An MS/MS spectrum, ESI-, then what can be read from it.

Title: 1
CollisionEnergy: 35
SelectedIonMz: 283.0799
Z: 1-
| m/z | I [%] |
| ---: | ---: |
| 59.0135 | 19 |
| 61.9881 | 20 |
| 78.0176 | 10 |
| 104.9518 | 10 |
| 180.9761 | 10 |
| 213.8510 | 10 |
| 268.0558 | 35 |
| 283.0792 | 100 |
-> Ion formula probably C17H15O2S-. A better scan would help confirm this. The spectrum may be mixed. Retention time: 0.2 min.

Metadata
Organism or sample type: Homo sapiens
Acquired on: Thermo Orbitrap Fusion Lumos Tribrid
Preparation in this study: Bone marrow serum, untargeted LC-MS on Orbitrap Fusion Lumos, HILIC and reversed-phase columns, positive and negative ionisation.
Method: HILIC negative
Material: bone marrow serum
Clinical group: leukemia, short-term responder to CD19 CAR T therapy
Time: day 28 after CAR T infusion
Treatment: CD19 CAR T cell therapy
Title: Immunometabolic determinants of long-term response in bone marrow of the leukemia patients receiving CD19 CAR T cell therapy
